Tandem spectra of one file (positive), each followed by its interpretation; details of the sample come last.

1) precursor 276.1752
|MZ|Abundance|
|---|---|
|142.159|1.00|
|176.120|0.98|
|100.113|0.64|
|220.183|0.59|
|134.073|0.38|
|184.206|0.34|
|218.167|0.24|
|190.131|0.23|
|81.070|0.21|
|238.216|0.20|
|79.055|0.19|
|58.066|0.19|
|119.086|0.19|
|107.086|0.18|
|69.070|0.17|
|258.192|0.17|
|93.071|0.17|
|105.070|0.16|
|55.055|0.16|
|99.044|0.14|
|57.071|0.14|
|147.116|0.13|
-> Best ion formula, uncertain: C20H22N+. A better scan would help confirm this. tR 294 s.

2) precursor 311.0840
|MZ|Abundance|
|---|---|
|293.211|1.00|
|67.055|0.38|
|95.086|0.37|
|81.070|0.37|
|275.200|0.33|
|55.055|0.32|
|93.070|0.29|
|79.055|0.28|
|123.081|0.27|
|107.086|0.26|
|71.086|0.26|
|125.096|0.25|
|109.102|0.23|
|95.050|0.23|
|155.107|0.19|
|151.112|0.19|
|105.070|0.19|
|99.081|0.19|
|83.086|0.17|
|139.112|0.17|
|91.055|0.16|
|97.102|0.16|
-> Best ion formula, uncertain: C12H15N4O4S+. A better scan would help confirm this. tR 293 s.
Peak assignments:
m/z 55.055 C4H7+
m/z 67.055 C5H7+
m/z 71.086 C5H11+
m/z 79.055 C6H7+
m/z 81.070 C6H9+
m/z 83.086 C6H11+
m/z 91.055 C7H7+
m/z 93.070 C7H9+
m/z 95.050 C6H7O+
m/z 95.086 C7H11+
m/z 99.081 C6H11O+
m/z 105.070 C8H9+
m/z 107.086 C8H11+
m/z 109.102 C8H13+
m/z 123.081 C8H11O+ loss of C4H4N4O3S
m/z 125.096 C8H13O+ loss of C4H2N4O3S
m/z 139.112 C9H15O+ loss of C3N4O3S
m/z 151.112 C10H15O+ loss of C2N4O3S
m/z 155.107 C9H15O2+ loss of C3N4O2S

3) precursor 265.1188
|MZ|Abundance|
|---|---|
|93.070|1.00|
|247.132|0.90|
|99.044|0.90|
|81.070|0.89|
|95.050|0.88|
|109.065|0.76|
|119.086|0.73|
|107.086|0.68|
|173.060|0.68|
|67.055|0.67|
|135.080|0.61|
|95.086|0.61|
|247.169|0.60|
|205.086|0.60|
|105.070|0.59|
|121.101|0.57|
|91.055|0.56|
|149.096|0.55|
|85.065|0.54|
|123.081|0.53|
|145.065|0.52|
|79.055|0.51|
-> [M+H]+ of C13H16N2O4, probably Phenylacetylglutamine, NC(=O)CCC(NC(=O)Cc1ccccc1)C(=O)O. Likely class: Carboxylic acids and derivatives. A better scan would help confirm this. tR 294 s.
Chance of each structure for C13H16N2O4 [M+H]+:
Phenylacetylglutamine, NC(=O)CCC(NC(=O)Cc1ccccc1)C(=O)O 0.73
2-amino-5-oxo-5-[(2-phenylacetyl)amino]pentanoic acid, NC(CCC(=O)NC(=O)Cc1ccccc1)C(=O)O 0.03
none of these 0.24
Peak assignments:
m/z 67.055 C5H7+ loss of C8H10N2O4
m/z 79.055 C6H7+ (piece *c1ccccc1)
m/z 81.070 C6H9+ loss of C7H8N2O4
m/z 85.065 C5H9O+ loss of C8H8N2O3
m/z 91.055 C7H7+ benzyl/tropylium
m/z 93.070 C7H9+ (piece *Cc1ccccc1)
m/z 95.050 C6H7O+ loss of C7H10N2O3
m/z 95.086 C7H11+ loss of C6H6N2O4
m/z 99.044 C5H7O2+ loss of C8H10N2O2
m/z 105.070 C8H9+ loss of C5H8N2O4
m/z 107.086 C8H11+ loss of C5H6N2O4
m/z 109.065 C7H9O+ loss of C6H8N2O3
m/z 119.086 C9H11+ loss of C4H6N2O4
m/z 121.101 C9H13+ loss of C4H4N2O4
m/z 123.081 C8H11O+ loss of C5H6N2O3
m/z 135.080 C9H11O+ loss of C4H6N2O3
m/z 145.065 C10H9O+ loss of C3H8N2O3
m/z 149.096 C10H13O+ loss of C3H4N2O3
m/z 173.060 C11H9O2+ loss of C2H8N2O2
m/z 205.086 C12H13O3+ loss of CH4N2O

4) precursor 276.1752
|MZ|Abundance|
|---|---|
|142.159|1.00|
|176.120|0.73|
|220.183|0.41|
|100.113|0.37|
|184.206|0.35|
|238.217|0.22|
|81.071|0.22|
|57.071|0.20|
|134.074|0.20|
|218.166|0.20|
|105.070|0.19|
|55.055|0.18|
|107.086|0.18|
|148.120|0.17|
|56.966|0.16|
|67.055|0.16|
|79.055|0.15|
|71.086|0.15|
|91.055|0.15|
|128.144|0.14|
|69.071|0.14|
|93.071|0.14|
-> Best ion formula, uncertain: C20H22N+. A better scan would help confirm this. tR 293 s.

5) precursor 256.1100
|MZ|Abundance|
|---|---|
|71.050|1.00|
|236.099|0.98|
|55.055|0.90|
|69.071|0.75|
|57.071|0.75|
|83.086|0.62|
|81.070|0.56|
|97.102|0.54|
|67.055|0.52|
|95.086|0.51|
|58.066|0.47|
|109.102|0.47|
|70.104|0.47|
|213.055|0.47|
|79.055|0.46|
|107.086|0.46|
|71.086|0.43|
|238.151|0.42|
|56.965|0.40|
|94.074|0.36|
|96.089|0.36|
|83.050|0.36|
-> Best ion formula, uncertain: C13H19ClNO2+. A better scan would help confirm this. tR 293 s.
Peak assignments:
m/z 55.055 C4H7+
m/z 57.071 C4H9+ loss of C9H10ClNO2
m/z 58.066 C3H8N+ loss of C10H11ClO2
m/z 67.055 C5H7+ loss of C8H12ClNO2
m/z 69.071 C5H9+ loss of C8H10ClNO2
m/z 71.050 C4H7O+ loss of C9H12ClNO
m/z 71.086 C5H11+ loss of C8H8ClNO2
m/z 79.055 C6H7+ loss of C7H12ClNO2
m/z 81.070 C6H9+ loss of C7H10ClNO2
m/z 83.050 C5H7O+ loss of C8H12ClNO
m/z 83.086 C6H11+ loss of C7H8ClNO2
m/z 95.086 C7H11+ loss of C6H8ClNO2
m/z 97.102 C7H13+ loss of C6H6ClNO2
m/z 107.086 C8H11+ loss of C5H8ClNO2
m/z 109.102 C8H13+ loss of C5H6ClNO2
m/z 213.055 C10H12ClNO2+•

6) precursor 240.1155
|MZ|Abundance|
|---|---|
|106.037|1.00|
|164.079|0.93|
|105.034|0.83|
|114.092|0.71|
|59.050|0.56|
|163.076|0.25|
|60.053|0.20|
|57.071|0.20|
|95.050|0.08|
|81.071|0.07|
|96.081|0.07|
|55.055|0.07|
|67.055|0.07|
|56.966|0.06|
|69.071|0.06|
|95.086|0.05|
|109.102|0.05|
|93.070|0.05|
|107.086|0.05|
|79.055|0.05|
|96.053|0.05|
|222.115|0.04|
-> Fragments with one fitting formula: 109.102 C8H13+, 96.081 C6H10N+, 95.086 C7H11+, 93.070 C7H9+, 81.071 C6H9+, 69.071 C5H9+, 67.055 C5H7+, 59.050 C3H7O+, 57.071 C4H9+, 55.055 C4H7+. tR 294 s.

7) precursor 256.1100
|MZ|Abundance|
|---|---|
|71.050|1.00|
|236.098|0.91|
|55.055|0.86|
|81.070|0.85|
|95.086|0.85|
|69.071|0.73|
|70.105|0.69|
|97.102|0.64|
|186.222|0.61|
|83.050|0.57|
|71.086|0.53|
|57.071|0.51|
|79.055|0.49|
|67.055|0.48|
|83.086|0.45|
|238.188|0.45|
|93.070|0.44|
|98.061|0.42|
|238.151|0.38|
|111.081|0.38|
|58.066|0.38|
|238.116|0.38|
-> Best ion formula, uncertain: C13H19ClNO2+. A better scan would help confirm this. tR 294 s.
Peak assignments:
m/z 55.055 C4H7+
m/z 57.071 C4H9+ loss of C9H10ClNO2
m/z 58.066 C3H8N+ loss of C10H11ClO2
m/z 67.055 C5H7+ loss of C8H12ClNO2
m/z 69.071 C5H9+ loss of C8H10ClNO2
m/z 71.050 C4H7O+ loss of C9H12ClNO
m/z 71.086 C5H11+ loss of C8H8ClNO2
m/z 79.055 C6H7+ loss of C7H12ClNO2
m/z 81.070 C6H9+ loss of C7H10ClNO2
m/z 83.050 C5H7O+ loss of C8H12ClNO
m/z 83.086 C6H11+ loss of C7H8ClNO2
m/z 93.070 C7H9+ loss of C6H10ClNO2
m/z 95.086 C7H11+ loss of C6H8ClNO2
m/z 97.102 C7H13+ loss of C6H6ClNO2
m/z 98.061 C5H8NO+ loss of C8H11ClO
m/z 111.081 C7H11O+ loss of C6H8ClNO

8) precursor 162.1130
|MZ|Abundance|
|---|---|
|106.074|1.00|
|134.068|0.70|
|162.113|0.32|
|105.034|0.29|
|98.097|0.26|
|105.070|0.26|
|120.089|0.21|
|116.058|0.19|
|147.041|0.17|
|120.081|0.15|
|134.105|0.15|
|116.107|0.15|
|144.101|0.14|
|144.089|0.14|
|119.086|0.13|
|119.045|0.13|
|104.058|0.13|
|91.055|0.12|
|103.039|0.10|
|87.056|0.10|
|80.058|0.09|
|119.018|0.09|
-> The ion is C7H16NO3+. A better scan would help confirm this. Much of the strong signal is not assigned to this ion. tR 294 s.

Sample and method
Source given for the study: chemicals
Mass spectrometer: Q Exactive Plus
Preparation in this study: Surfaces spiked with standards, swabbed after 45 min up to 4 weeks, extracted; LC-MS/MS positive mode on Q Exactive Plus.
Time: 10080 min
Setting: Bench surface
Dose: 1 uM
Material: carnitine
Study: Swabbing Project Massive Documents data
